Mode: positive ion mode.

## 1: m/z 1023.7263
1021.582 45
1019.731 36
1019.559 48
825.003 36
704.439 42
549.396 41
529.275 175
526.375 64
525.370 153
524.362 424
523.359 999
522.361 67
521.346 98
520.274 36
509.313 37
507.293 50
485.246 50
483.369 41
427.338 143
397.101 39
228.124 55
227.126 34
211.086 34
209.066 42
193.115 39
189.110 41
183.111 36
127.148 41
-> Best ion formula, uncertain: C56H104NaO14+. A better scan would help confirm this. Much of the strong signal is not assigned to this ion. Eluted at 471 s.

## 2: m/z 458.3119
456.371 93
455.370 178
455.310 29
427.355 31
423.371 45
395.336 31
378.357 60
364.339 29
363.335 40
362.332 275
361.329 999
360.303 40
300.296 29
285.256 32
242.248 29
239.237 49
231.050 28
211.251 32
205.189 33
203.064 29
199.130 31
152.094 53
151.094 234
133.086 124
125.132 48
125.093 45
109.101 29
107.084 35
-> [M+NH4]+ of C21H44O7S; a weak lead is 2-[2-(2-pentadecoxyethoxy)ethoxy]ethyl hydrogen sulfate, CCCCCCCCCCCCCCCOCCOCCOCCOS(=O)(=O)O or something close to it. Likely class: Organic sulfuric acids and derivatives. A better scan would help confirm this. Eluted at 472 s.
Annotated peaks: 361.329 C21H45O4+ | 239.237 C16H31O+ | 151.094 C6H15O4+ | 133.086 C6H13O3+ | 125.132 C9H17+
Chance of each structure for C21H44O7S [M+NH4]+: 2-[2-(2-pentadecoxyethoxy)ethoxy]ethyl hydrogen sulfate, CCCCCCCCCCCCCCCOCCOCCOCCOS(=O)(=O)O (57%) | something else (43%)

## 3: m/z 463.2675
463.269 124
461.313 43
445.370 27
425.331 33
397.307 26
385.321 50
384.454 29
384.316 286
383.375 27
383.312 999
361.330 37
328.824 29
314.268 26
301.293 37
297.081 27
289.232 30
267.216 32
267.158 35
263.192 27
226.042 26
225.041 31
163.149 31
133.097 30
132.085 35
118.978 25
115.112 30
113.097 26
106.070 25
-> [M+Na]+ of C21H44O7S; a weak lead is 2-[2-(2-pentadecoxyethoxy)ethoxy]ethyl hydrogen sulfate, CCCCCCCCCCCCCCCOCCOCCOCCOS(=O)(=O)O or something close to it. Likely class: Organic sulfuric acids and derivatives. Eluted at 472 s.
Annotated peaks: 463.269 C21H44NaO7S+ precursor | 383.312 C21H44NaO4+
Chance of each structure for C21H44O7S [M+Na]+: 2-[2-(2-pentadecoxyethoxy)ethoxy]ethyl hydrogen sulfate, CCCCCCCCCCCCCCCOCCOCCOCCOS(=O)(=O)O (64%) | something else (36%)

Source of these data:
Organism: Homo sapiens
Acquired on: maXis
Material: skin swab
Dataset: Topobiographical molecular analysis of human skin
